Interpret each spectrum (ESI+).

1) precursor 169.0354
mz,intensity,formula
70.0413,14,
84.0453,10,
84.9599,18,
95.0610,11,
96.0190,61,C3H2N3O+
98.0348,26,C3H4N3O+
109.0049,8,
110.9750,12,
122.0592,19,
123.0305,8,C4H3N4O+
124.0119,16,
126.0301,65,C4H4N3O2+
141.0412,100,C4H5N4O2+
142.0427,13,
151.0270,11,
152.0089,74,
153.0108,9,
169.0364,40,C5H5N4O3+ (precursor)
Which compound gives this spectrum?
[M+H]+ of C5H4N4O3, probably Uric acid, O=c1[nH]c(=O)c2[nH]c(O)nc2[nH]1. Likely class: Imidazopyrimidines. Observed at 0.3 min.
Candidates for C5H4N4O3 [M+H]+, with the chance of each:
- Uric acid, O=c1[nH]c(=O)c2[nH]c(O)nc2[nH]1 0.84
- 2,4-dihydro-1H-pyrazolo[4,3-d]pyrimidine-3,5,7-trione, O=c1[nH]c(=O)c2[nH][nH]c(=O)c2[nH]1 0.04
- other 0.12

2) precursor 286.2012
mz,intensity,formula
85.0287,100,C4H5O2+
86.0280,3,
97.1008,7,C7H13+
130.8869,3,
144.1001,11,
184.1681,8,
227.1254,13,
286.2015,21,C15H28NO4+ (precursor)
What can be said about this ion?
Composition C15H28NO4+; not identified further. Likely class: Fatty Acyls. A better scan would help confirm this. Observed at 4.2 min.

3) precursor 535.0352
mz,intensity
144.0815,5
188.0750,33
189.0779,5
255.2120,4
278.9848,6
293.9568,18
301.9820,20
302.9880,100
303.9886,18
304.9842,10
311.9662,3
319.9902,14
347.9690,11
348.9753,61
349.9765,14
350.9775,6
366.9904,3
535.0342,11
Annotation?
Formula candidates: C14H21N2O16P2+ (95% of fragment height). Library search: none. Observed at 4.7 min.

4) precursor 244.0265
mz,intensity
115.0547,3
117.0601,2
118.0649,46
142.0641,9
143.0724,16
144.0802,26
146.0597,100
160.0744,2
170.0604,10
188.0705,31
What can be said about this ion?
Low-mass fragments fit 118.0649 C8H8N+. No formula scored well. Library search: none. Observed at 1.4 min.

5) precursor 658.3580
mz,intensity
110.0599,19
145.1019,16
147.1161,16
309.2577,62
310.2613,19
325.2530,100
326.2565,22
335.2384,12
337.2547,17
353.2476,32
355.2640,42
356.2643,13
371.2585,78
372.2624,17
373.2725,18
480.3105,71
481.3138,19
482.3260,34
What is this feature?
Precursor loses C6H8O6 to 482.3260. Low-mass fragments fit 110.0599 C6H8NO+. No formula scored well. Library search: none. Observed at 5.8 min.

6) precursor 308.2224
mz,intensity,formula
122.0622,5,
123.0676,4,
136.0730,5,
137.0793,2,
150.0887,2,
179.1292,12,
180.1354,5,
192.1336,3,
262.2137,10,
290.2118,86,C18H28NO2+
291.2148,17,
292.2182,3,
308.2216,100,C18H30NO3+ (precursor)
Annotation?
C18H30NO3+; most likely C18H29NO3 as [M+H]+. No structure assigned. A better scan would help confirm this. Observed at 4.7 min.
Candidates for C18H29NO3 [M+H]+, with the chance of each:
- 1-hydroxy-12-(5-hydroxy-6-methylpyridin-2-yl)dodecan-6-one, Cc1nc(CCCCCCC(=O)CCCCCO)ccc1O 0.05
- 12-(4-hydroxyanilino)dodecanoic acid, O=C(O)CCCCCCCCCCCNc1ccc(O)cc1 0.03
- O=C(O)CC1(CN2CC3(CCCCC3)CC2=O)CCCCC1 0.03
- other 0.89

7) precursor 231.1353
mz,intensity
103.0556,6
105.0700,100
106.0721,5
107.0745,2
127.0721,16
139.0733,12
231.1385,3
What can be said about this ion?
[M+H]+ of C11H14N6; best candidate, uncertain: 2-N-[(2-methylphenyl)methyl]-1,3,5-triazine-2,4,6-triamine, Cc1ccccc1CNc1nc(N)nc(N)n1. Likely class: Benzene and substituted derivatives. Observed at 3.6 min.
Candidates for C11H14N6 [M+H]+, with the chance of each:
- 2-N-[(2-methylphenyl)methyl]-1,3,5-triazine-2,4,6-triamine, Cc1ccccc1CNc1nc(N)nc(N)n1 0.50
- 2-N-[(4-methylphenyl)methyl]-1,3,5-triazine-2,4,6-triamine, Cc1ccc(CNc2nc(N)nc(N)n2)cc1 0.04
- other 0.46

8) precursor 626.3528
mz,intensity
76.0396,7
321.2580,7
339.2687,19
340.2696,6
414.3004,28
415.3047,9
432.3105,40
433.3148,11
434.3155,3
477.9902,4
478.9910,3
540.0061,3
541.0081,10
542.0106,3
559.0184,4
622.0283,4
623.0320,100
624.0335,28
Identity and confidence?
C32H52NO11+; most likely C32H51NO11 as [M+H]+. No structure assigned. Some main peaks are unassigned, so the spectrum may be mixed. Observed at 5.3 min.

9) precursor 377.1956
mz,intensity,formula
107.0491,10,C7H7O+
135.0804,100,C9H11O+
136.0835,11,
161.0963,3,
209.1169,42,C12H17O3+
210.1212,4,
Which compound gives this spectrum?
[M+H]+ of C21H28O6, probably Bisphenol A bis(2,3-dihydroxypropyl) ether, CC(C)(c1ccc(OCC(O)CO)cc1)c1ccc(OCC(O)CO)cc1. Likely class: Benzene and substituted derivatives. Observed at 4.8 min.
Candidates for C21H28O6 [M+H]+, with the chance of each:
- Bisphenol A bis(2,3-dihydroxypropyl) ether, CC(C)(c1ccc(OCC(O)CO)cc1)c1ccc(OCC(O)CO)cc1 0.85
- other 0.15

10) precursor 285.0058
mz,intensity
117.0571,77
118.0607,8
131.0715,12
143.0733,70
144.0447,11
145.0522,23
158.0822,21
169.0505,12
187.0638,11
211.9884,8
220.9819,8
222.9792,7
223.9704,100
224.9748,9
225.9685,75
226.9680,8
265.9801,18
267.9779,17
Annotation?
Reads as metal adduct ion. Observed at 3.5 min.

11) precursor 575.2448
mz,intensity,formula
381.2032,44,C22H30NaO4+
382.2107,6,
399.2143,100,C22H32NaO5+
400.2173,31,
575.2468,12,C28H40NaO11+ (precursor)
What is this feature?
C28H40NaO11+; most likely C28H40O11 as [M+Na]+. No structure assigned. Observed at 5.4 min.

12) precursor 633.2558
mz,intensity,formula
190.0862,4,C11H12NO2+
205.0964,8,C11H13N2O2+
255.1119,9,C15H15N2O2+
285.1238,4,
286.1301,7,
299.1390,100,C17H19N2O3+
300.1418,22,
301.1183,11,C16H17N2O4+
317.1119,6,C16H17N2O5+
326.1256,5,
327.1335,11,C18H19N2O4+
399.1561,4,
411.1560,4,C22H23N2O6+
427.1492,15,C22H23N2O7+
428.1516,5,
429.1670,16,C22H25N2O7+
430.1692,6,
633.2549,54,C33H37N4O9+ (precursor)
Annotation?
Ion formula probably C33H37N4O9+. Observed at 5.8 min.

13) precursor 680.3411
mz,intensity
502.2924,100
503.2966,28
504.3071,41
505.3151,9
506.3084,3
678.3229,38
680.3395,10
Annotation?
Precursor loses C6H8O6 to 504.3071. Formula candidates: C36H51NNaO10+ (100% of fragment height). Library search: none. Observed at 5.9 min.

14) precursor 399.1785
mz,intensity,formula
135.0798,20,C9H11O+
147.0448,6,C9H7O2+
165.0561,10,
171.0552,16,
180.0623,25,
182.0596,5,
185.0655,6,
189.0673,11,
199.0692,6,
207.0311,7,
208.0736,33,C11H12O4+•
209.0777,12,
217.0740,6,
399.1796,100,C21H28NaO6+ (precursor)
What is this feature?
[M+Na]+ of C21H28O6; best candidate, uncertain: Bisphenol A bis(2,3-dihydroxypropyl) ether, CC(C)(c1ccc(OCC(O)CO)cc1)c1ccc(OCC(O)CO)cc1. A better scan would help confirm this. Observed at 4.8 min.
Candidates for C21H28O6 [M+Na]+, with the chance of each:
- Bisphenol A bis(2,3-dihydroxypropyl) ether, CC(C)(c1ccc(OCC(O)CO)cc1)c1ccc(OCC(O)CO)cc1 0.67
- other 0.33

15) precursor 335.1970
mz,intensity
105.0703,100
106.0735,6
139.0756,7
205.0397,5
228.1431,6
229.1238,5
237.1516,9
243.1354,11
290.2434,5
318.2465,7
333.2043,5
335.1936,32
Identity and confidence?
Low-mass fragments fit 139.0756 C8H11O2+, 105.0703 C8H9+. Formula candidates: C18H27N2O4+ (51% of fragment height). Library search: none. Observed at 5.4 min.

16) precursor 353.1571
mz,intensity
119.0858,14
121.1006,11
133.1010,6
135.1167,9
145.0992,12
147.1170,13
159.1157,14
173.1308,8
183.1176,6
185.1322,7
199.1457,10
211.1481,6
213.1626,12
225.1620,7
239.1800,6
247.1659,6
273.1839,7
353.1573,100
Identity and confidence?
Low-mass fragments fit 147.1170 C11H15+, 135.1167 C10H15+, 133.1010 C10H13+, 121.1006 C9H13+, 119.0858 C9H11+. No formula scored well. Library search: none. Observed at 5.7 min.

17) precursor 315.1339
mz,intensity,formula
112.0757,14,C6H10NO+
124.0745,32,
130.0643,47,C9H8N+
132.0437,14,C8H6NO+
132.0806,14,C9H10N+
138.0891,16,
146.0608,40,C9H8NO+
152.0694,25,
158.0598,100,C10H8NO+
159.0623,16,
160.0751,50,C10H10NO+
170.0815,89,C8H12NO3+
182.0819,14,C9H12NO3+
227.1171,19,C14H15N2O+
255.1125,14,C15H15N2O2+
269.1282,19,C16H17N2O2+
297.1206,14,
315.1340,31,C17H19N2O4+ (precursor)
What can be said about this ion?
C17H19N2O4+; most likely C17H18N2O4 as [M+H]+. No structure assigned. Observed at 3.7 min.

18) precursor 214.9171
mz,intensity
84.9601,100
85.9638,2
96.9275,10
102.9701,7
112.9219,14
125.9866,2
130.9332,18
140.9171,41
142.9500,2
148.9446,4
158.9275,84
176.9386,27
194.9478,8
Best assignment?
Reads as inorganic or metal-containing ion. Observed at 0.2 min.

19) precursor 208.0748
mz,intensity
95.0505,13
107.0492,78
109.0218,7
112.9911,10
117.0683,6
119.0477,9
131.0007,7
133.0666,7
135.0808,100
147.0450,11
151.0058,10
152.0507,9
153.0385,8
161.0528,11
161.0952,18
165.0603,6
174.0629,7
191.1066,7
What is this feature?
Low-mass fragments fit 135.0808 C9H11O+, 107.0492 C7H7O+. No formula scored well. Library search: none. Observed at 4.8 min.

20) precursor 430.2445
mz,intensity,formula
95.0851,3,
115.0395,5,C5H7O3+
123.1172,13,C9H15+
159.0655,26,C7H11O4+
176.0923,5,C7H14NO4+
216.1228,100,C10H18NO4+
217.1228,9,C14H17O2+
242.1365,4,
430.2394,14,C21H36NO8+ (precursor)
What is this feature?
[M+H]+ of C21H35NO8, probably COC(=O)CCC(=O)OCCN1C(C)(C)CC(OC(=O)CCC(=O)OC)CC1(C)C. Likely class: Carboxylic acids and derivatives. Observed at 3.9 min.
Candidates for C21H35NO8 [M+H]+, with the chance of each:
- COC(=O)CCC(=O)OCCN1C(C)(C)CC(OC(=O)CCC(=O)OC)CC1(C)C 0.78
- other 0.22

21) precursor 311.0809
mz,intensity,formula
92.0499,20,C6H6N+
108.0444,40,C6H6NO+
109.0476,3,
127.0499,4,
141.0533,4,
154.0611,11,C6H8N3O2+
155.0683,7,
156.0110,34,C6H6NO2S+
156.0766,100,C6H10N3O2+
157.0122,2,
157.0793,8,
173.0587,9,
218.0227,8,C6H8N3O4S+
230.0792,5,
245.1026,11,C12H13N4O2+
311.0810,14,C12H15N4O4S+ (precursor)
Identity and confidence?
[M+H]+ of C12H14N4O4S, probably Sulfadimethoxine, COc1cc(NS(=O)(=O)c2ccc(N)cc2)nc(OC)n1. Likely class: Benzene and substituted derivatives. Observed at 4.4 min.
Candidates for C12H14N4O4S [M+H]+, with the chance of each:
- Sulfadimethoxine, COc1cc(NS(=O)(=O)c2ccc(N)cc2)nc(OC)n1 0.79
- sulphamoprine, COc1cc(OC)nc(NS(=O)(=O)c2ccc(N)cc2)n1 0.09
- Sulfadoxine, COc1ncnc(NS(=O)(=O)c2ccc(N)cc2)c1OC 0.05
- other 0.07

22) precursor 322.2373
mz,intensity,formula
122.0602,5,C7H8NO+
123.0677,4,
136.0758,6,C8H10NO+
137.0833,2,
149.0832,1,
150.0903,1,
178.1206,2,
179.1306,11,C11H17NO+•
180.1367,2,
192.1377,3,C12H18NO+
206.1553,2,
262.2159,11,C17H28NO+
263.2188,2,
290.2122,61,C18H28NO2+
291.2148,11,
292.2181,2,
322.2377,100,C19H32NO3+ (precursor)
What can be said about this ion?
Tentatively methyl 12-(5-hydroxy-6-methyl-2-pyridinyl)dodecanoate, COC(=O)CCCCCCCCCCCc1ccc(O)c(C)n1 or a related isomer (C19H31NO3, [M+H]+). Observed at 5.3 min.
Candidates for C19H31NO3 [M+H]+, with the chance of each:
- methyl 12-(5-hydroxy-6-methyl-2-pyridinyl)dodecanoate, COC(=O)CCCCCCCCCCCc1ccc(O)c(C)n1 0.27
- other 0.73

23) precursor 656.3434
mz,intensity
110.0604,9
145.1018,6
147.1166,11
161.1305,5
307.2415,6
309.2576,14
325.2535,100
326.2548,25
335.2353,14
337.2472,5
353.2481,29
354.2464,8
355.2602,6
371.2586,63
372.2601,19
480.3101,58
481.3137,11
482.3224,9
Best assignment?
Precursor loses C6H8O6 to 480.3101. Low-mass fragments fit 147.1166 C11H15+, 145.1018 C11H13+, 110.0604 C6H8NO+. No formula scored well. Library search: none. Observed at 5.9 min.

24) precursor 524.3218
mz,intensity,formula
360.2548,16,C22H34NO3+
378.2604,6,
506.3061,8,
522.2930,6,
522.3390,7,
524.3228,100,C28H46NO8+ (precursor)
What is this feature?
Ion formula probably C28H46NO8+. Observed at 4.9 min.
Candidates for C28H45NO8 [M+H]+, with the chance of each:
- CC1CCC2N(C1)CC1C(C(O)C(O)C3(O)C1CC14OC5(CO)C(O)CCC1(C)C5CC(O)C34)C2(C)O 0.19
- CC1CCC2N(C1)CC1C(C(O)C(O)C3(O)C1CC14COC5(O)C(O)CCC1(C)C5CC(O)C34)C2(C)O 0.08
- other 0.73

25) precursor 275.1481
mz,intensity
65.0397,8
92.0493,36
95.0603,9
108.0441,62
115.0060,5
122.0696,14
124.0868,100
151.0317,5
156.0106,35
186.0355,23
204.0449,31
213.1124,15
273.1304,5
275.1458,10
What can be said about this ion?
Low-mass fragments fit 124.0868 C6H10N3+, 108.0441 C6H6NO+, 95.0603 C5H7N2+, 92.0493 C6H6N+. No formula scored well. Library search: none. Observed at 3.1 min.

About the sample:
Source: Homo sapiens
Acquired on: maXis
Preparation in this study: C18 reversed-phase UPLC coupled to a Bruker Daltonics maXis Impact QTOF mass spectrometer for untargeted metabolomics.
Method: C18 RP-UPLC, Bruker maXis Impact
Project: ONR Fecal match - ONR Plasma match
Keywords: human feces, human plasma
MassIVE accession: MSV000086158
